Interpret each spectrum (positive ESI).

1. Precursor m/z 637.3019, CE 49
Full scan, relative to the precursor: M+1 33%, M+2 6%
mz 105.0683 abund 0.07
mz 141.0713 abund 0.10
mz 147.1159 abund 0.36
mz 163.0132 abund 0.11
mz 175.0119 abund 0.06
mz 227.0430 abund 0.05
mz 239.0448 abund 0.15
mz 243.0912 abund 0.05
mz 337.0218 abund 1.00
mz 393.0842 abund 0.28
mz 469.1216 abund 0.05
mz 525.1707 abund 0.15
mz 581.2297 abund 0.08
Best ion formula, uncertain: C33H51O8P2+. Elutes at 598 s.
Ranked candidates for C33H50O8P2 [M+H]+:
CC(C)(C)c1ccc(OP2(=O)OCC3(CO2)COP(=O)(Oc2ccc(C(C)(C)C)cc2C(C)(C)C)OC3)c(C(C)(C)C)c1 (0.26)
CC(C)(C)c1cccc(C(C)(C)C)c1OP1(=O)OCC2(CO1)COP(=O)(Oc1c(C(C)(C)C)cccc1C(C)(C)C)OC2 (in silico) (0.07)
other (0.67)

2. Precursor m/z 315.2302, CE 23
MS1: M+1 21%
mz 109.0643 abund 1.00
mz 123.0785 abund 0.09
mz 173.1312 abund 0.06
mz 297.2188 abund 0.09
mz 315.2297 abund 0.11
Peaks explained: 297.2188 C21H29O+, 109.0643 C7H9O+. [M+H]+ of C21H30O2; best candidate, uncertain: progesterone, CC(=O)C1CCC2C3CCC4=CC(=O)CCC4(C)C3CCC12C. Class: Steroids and steroid derivatives. Elutes at 598 s.
Ranked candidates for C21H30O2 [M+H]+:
progesterone, CC(=O)C1CCC2C3CCC4=CC(=O)CCC4(C)C3CCC12C (0.58)
C=C1CCC(O)CC1=CC=C1CCCC2(C)C(C(C)=O)CCC12 (0.08)
CC(=O)C1CCC2C1CCC1(C)C2CCC2=CC(=O)CCC21C (0.07)
CC(C)C12CCC3C(CCC4=CC(=O)CCC43C)C1CCC2=O (0.04)
other (0.23)

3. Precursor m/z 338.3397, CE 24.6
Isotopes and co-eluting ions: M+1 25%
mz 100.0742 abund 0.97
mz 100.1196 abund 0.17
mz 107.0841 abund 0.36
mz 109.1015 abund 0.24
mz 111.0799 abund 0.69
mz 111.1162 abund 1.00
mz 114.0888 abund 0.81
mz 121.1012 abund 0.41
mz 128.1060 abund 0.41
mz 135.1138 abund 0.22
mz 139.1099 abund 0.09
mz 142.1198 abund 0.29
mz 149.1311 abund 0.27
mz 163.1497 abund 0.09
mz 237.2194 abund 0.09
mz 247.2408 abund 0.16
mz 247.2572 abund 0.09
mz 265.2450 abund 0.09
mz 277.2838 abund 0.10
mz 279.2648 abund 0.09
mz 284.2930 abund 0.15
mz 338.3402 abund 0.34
Tentatively the lipid FA 22:1 amide (C22H43NO, [M+H]+). Elutes at 601 s.

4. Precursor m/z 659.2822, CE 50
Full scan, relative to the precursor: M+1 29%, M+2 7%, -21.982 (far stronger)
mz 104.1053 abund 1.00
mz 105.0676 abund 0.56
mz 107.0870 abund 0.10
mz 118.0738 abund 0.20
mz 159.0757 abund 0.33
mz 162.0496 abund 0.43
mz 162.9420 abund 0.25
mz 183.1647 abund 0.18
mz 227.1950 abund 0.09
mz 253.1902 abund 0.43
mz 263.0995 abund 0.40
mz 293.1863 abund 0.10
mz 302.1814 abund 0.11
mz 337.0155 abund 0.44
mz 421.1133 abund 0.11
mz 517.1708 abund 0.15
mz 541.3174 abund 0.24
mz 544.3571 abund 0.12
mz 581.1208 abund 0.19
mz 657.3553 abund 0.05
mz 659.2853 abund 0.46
Best ion formula, uncertain: C33H50NaO8P2+. This ion alone may not settle the call. Elutes at 601 s.

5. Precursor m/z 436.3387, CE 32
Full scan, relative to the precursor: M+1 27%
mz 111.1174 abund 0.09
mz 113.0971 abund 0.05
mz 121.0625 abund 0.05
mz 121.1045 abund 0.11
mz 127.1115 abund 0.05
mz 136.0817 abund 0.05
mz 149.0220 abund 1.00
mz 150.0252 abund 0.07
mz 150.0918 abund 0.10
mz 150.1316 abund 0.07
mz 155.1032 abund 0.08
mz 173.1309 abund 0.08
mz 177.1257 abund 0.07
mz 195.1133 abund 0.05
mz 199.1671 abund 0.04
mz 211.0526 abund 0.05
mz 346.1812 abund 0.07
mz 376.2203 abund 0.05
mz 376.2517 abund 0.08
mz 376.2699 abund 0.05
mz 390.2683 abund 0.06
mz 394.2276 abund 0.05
Fragments: 177.1257 C12H17O+, 173.1309 C13H17+, 149.0220 C8H5O3+, 127.1115 C8H15O+. Best ion formula, uncertain: C26H46NO4+. Class: Benzene and substituted derivatives. Elutes at 601 s.

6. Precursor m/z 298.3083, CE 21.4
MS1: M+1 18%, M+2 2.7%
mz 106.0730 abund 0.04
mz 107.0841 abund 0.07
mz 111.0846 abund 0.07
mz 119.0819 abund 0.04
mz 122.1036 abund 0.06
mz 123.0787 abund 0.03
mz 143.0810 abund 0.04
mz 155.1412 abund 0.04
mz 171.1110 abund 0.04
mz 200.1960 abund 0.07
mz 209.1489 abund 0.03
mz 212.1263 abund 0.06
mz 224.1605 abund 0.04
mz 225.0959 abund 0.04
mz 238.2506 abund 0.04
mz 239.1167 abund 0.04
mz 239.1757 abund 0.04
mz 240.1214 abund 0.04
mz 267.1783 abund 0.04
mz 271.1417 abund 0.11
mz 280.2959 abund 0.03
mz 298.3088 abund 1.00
Fragments: 238.2506 C16H32N+, 155.1412 C10H19O+, 107.0841 C8H11+. Best ion formula, uncertain: C19H40NO+. Elutes at 602 s.

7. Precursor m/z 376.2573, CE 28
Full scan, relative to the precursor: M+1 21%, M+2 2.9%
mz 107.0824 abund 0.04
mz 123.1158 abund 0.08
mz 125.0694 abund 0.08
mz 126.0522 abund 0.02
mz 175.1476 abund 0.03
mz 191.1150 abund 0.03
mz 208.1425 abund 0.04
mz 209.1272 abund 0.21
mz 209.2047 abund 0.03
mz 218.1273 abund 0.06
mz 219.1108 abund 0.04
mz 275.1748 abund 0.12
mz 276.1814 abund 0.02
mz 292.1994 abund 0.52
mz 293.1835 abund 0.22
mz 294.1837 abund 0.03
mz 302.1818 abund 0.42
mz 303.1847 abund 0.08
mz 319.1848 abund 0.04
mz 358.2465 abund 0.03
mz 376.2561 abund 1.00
[M+H]+ of C21H33N3O3; best candidate, uncertain: CC(C)(C)C(=O)Nc1cc(NC(=O)C(C)(C)C)cc(NC(=O)C(C)(C)C)c1. Class: Benzene and substituted derivatives. Elutes at 604 s.
Ranked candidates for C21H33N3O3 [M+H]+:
CC(C)(C)C(=O)Nc1cc(NC(=O)C(C)(C)C)cc(NC(=O)C(C)(C)C)c1 (0.50)
other (0.50)

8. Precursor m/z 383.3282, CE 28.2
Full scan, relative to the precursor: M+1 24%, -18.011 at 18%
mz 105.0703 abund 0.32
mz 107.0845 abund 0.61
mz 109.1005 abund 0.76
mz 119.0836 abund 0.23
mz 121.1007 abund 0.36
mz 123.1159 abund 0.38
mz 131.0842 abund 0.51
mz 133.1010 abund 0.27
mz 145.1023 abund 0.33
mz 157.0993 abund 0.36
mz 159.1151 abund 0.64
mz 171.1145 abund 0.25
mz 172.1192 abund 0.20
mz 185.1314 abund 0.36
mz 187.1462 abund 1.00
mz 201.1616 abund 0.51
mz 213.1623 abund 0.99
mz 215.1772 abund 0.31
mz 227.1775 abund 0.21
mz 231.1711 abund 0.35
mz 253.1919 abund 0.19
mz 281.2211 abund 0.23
Fragment formulas: 213.1623 C16H21+, 187.1462 C14H19+. Ion C27H43O+, likely [M+H]+ of C27H42O; structure open. Class: Steroids and steroid derivatives. Elutes at 604 s.
Ranked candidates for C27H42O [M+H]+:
7-dehydrodesmosterol, CC(C)=CCCC(C)C1CCC2C3=CC=C4CC(O)CCC4(C)C3CCC21C (0.30)
CC(C)C1CCC1(C)C1CCC2C3=CC=C4CC(O)CCC4(C)C3CCC21C (0.05)
C=C(CCC=C1CCC2C3=CCC4CC(O)CCC4(C)C3CCC12C)C(C)C (in silico) (0.04)
25-Dehydrovitamin D3, C=C(C)CCCC(C)C1CCC2C(=CC=C3CC(O)CCC3=C)CCCC21C (0.03)
CCC(C)C=CC(C)C1CCC2C3=CC=C4CC(O)CCC4(C)C3CCC21C (0.03)
other (0.55)

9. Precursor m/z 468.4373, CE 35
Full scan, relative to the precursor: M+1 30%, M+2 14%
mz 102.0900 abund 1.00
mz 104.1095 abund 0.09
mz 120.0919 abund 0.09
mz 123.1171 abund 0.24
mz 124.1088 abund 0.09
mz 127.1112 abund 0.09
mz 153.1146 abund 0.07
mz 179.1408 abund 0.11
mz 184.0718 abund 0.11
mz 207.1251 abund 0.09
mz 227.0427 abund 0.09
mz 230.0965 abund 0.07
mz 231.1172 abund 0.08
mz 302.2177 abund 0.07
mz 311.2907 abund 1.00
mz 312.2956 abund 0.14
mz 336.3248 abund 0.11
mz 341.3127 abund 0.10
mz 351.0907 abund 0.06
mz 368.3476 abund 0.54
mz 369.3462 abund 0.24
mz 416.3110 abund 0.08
Best ion formula, uncertain: C29H58NO3+. This scan alone may not settle the call. Elutes at 607 s.

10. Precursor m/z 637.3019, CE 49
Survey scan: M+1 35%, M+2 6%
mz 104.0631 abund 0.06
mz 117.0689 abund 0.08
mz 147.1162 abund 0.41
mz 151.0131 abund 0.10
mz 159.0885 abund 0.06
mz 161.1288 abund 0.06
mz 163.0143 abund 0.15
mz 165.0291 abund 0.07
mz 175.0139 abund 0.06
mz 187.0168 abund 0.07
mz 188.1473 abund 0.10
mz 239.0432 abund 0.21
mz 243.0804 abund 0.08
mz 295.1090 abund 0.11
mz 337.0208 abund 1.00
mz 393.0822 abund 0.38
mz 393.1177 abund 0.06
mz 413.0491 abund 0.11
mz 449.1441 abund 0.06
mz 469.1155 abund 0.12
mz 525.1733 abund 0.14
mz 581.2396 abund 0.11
Precursor loses C4H8 to 581.2396. Main product ions: 469.1155 C21H27O8P2+, 393.0822 C15H23O8P2+, 337.0208 C11H15O8P2+, 239.0432 C4H17O7P2+, 163.0143 C5H8O4P+, 147.1162 C11H15+. Best ion formula, uncertain: C33H51O8P2+. Elutes at 611 s.
Ranked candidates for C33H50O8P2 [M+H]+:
CC(C)(C)c1ccc(OP2(=O)OCC3(CO2)COP(=O)(Oc2ccc(C(C)(C)C)cc2C(C)(C)C)OC3)c(C(C)(C)C)c1 (0.25)
CC(C)(C)c1cccc(C(C)(C)C)c1OP1(=O)OCC2(CO1)COP(=O)(Oc1c(C(C)(C)C)cccc1C(C)(C)C)OC2 (in silico) (0.07)
other (0.68)

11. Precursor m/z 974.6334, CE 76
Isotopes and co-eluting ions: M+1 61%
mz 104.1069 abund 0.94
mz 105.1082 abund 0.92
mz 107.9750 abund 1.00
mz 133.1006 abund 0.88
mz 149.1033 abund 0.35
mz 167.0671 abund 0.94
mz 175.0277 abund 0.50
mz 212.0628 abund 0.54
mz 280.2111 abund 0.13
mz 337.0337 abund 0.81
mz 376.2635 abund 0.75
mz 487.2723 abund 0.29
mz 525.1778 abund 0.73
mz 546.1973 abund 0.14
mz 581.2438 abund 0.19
Fragments with one fitting formula: 133.1006 C10H13+, 104.1069 C5H14NO+. Commonly read as 104.1069 (choline), though other structures fit. No formula scored well. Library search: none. Elutes at 611 s.

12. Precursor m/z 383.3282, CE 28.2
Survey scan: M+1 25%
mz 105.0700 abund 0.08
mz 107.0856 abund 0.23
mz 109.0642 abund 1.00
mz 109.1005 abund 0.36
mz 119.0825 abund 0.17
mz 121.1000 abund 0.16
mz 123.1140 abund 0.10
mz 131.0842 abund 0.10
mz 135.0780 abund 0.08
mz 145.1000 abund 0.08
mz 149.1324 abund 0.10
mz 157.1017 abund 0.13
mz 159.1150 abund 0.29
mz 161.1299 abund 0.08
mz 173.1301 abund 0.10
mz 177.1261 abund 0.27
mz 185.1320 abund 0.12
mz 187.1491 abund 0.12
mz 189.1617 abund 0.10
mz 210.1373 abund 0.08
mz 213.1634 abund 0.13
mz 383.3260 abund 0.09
Fragment formulas: 159.1150 C12H15+, 109.1005 C8H13+, 109.0642 C7H9O+. Best ion formula, uncertain: C27H43O+. Class: Steroids and steroid derivatives. Elutes at 617 s.
Ranked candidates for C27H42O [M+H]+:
7-dehydrodesmosterol, CC(C)=CCCC(C)C1CCC2C3=CC=C4CC(O)CCC4(C)C3CCC21C (0.10)
other (0.90)

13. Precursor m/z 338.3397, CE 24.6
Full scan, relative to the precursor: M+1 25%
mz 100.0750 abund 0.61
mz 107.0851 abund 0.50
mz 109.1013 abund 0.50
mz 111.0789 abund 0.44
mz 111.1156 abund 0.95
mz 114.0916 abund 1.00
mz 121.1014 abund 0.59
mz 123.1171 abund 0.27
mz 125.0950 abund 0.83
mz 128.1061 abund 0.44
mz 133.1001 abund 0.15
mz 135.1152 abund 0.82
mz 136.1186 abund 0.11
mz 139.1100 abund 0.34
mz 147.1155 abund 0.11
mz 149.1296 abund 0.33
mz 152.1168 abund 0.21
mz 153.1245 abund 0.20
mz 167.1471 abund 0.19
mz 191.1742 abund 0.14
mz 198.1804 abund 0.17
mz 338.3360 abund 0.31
Tentatively the lipid FA 22:1 amide (C22H43NO, [M+H]+). Elutes at 620 s.

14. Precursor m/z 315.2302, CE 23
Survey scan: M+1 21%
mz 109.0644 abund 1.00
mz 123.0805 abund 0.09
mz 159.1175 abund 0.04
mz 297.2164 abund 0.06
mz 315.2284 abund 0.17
Tentatively progesterone, CC(=O)C1CCC2C3CCC4=CC(=O)CCC4(C)C3CCC12C or a related isomer (C21H30O2, [M+H]+). This spectrum alone may not be enough to confirm it. Elutes at 620 s.
Ranked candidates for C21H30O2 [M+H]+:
progesterone, CC(=O)C1CCC2C3CCC4=CC(=O)CCC4(C)C3CCC12C (0.43)
C=C1CCC(O)CC1=CC=C1CCCC2(C)C(C(C)=O)CCC12 (0.06)
CC(=O)C1CCC2C1CCC1(C)C2CCC2=CC(=O)CCC21C (0.05)
CC(C)C12CCC3C(CCC4=CC(=O)CCC43C)C1CCC2=O (0.03)
other (0.43)

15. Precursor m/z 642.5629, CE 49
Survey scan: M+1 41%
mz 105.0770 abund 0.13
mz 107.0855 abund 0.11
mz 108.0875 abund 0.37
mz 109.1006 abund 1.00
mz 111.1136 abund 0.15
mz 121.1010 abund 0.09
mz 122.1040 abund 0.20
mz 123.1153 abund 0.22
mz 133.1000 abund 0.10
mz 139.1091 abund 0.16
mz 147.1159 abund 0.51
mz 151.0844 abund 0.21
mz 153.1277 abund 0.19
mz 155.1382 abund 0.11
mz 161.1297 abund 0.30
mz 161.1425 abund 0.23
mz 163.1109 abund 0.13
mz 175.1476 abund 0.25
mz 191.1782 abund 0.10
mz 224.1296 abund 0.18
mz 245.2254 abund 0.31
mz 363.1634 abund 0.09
Ion C38H76NO6+, likely [M+NH4]+ of C38H72O6; structure open. Elutes at 625 s.
Ranked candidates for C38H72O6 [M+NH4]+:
4,7-di(decanoyloxy)octyl decanoate, CCCCCCCCCC(=O)OCCCC(CCC(C)OC(=O)CCCCCCCCC)OC(=O)CCCCCCCCC (0.10)
octyl 9,10-di(hexanoyloxy)octadecanoate, CCCCCCCCOC(=O)CCCCCCCC(OC(=O)CCCCC)C(CCCCCCCC)OC(=O)CCCCC (0.04)
other (0.86)

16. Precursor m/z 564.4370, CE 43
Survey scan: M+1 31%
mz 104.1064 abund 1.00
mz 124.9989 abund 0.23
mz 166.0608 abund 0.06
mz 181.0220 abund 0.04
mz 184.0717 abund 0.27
Ion C30H63NO6P+, likely [M+H]+ of C30H62NO6P; structure open. Class: Glycerophospholipids. Elutes at 626 s.

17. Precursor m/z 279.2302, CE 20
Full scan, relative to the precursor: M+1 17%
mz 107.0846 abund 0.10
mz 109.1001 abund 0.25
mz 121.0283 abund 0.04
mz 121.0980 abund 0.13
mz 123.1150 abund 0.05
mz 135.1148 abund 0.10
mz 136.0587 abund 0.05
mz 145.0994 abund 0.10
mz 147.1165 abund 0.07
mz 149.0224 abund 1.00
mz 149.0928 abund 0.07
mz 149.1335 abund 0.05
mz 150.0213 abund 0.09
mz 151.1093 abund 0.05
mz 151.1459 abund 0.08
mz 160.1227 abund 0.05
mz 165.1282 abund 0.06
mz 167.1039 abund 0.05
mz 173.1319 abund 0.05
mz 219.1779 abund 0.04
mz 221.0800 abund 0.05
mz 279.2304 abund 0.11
Composition C18H31O2+; not identified further. This scan alone may not settle the call. Some main peaks are unassigned, so the spectrum may be mixed. Elutes at 626 s.

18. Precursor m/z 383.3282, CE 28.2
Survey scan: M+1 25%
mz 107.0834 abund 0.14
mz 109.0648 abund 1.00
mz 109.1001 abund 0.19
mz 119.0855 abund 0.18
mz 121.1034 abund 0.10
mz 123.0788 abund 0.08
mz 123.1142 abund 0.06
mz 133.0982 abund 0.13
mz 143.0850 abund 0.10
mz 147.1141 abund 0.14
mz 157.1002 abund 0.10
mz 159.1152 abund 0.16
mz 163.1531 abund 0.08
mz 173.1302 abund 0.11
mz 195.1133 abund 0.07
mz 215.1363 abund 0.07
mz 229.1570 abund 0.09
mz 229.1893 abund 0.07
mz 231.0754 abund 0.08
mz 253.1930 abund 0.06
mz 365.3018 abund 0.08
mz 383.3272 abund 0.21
Best ion formula, uncertain: C27H43O+. Class: Steroids and steroid derivatives. Elutes at 626 s.

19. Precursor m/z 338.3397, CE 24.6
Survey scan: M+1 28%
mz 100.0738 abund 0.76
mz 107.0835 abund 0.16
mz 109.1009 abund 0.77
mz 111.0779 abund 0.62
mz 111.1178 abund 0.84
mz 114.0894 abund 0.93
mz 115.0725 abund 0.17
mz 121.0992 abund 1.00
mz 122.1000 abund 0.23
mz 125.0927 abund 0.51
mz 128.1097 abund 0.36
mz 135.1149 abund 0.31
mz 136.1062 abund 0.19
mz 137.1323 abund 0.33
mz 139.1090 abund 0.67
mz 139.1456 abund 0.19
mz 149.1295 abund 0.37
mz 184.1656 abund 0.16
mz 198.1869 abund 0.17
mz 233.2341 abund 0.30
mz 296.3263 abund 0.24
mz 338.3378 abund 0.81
Composition C22H44NO+; not identified further. This scan alone may not settle the call. Some main peaks are unassigned, so the spectrum may be mixed. Elutes at 632 s.

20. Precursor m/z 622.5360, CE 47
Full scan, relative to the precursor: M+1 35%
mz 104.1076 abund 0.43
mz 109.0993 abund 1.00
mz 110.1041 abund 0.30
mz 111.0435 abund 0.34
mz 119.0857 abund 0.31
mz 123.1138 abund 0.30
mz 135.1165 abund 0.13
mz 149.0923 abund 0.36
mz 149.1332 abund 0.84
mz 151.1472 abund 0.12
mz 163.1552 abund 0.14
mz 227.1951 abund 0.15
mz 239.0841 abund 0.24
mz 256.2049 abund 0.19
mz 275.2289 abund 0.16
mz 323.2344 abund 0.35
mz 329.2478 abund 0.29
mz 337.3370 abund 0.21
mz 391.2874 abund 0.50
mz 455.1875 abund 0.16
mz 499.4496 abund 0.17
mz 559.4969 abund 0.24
Best ion formula, uncertain: C38H72NO5+. This scan alone may not settle the call. Elutes at 633 s.

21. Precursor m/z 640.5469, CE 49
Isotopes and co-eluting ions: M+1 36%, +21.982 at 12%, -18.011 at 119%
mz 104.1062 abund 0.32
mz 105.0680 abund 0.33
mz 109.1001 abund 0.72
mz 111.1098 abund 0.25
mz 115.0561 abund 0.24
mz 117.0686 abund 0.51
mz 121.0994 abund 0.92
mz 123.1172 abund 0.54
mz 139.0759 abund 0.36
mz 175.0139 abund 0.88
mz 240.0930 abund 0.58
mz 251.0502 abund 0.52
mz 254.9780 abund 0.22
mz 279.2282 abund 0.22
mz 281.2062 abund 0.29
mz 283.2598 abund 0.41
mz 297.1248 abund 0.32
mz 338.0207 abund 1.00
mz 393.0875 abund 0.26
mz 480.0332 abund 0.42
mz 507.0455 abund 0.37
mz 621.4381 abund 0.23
Best ion formula, uncertain: C38H74NO6+. This ion alone may not settle the call. Elutes at 633 s.

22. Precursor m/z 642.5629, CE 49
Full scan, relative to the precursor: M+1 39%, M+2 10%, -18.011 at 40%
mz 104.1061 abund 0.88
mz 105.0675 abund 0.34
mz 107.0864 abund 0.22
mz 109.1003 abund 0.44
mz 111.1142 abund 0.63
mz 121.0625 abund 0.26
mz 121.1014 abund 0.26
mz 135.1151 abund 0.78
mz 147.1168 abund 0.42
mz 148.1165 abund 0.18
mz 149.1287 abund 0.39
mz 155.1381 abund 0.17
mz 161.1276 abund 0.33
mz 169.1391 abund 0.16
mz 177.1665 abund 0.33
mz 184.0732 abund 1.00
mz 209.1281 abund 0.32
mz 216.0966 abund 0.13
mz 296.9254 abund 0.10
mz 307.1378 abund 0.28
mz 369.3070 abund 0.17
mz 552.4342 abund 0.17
Fragments with one fitting formula: 147.1168 C11H15+, 135.1151 C10H15+, 109.1003 C8H13+, 104.1061 C5H14NO+. Commonly read as 104.1061 (choline), though other structures fit. No formula scored well. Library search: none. Elutes at 635 s.

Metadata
Species: Homo sapiens
Acquired on: Agilent 6550 QTOF
Material: follicular fluid
Method: RPLC positive mode
This injection: sample source: Follicular fluid; fertility status: Control
Title: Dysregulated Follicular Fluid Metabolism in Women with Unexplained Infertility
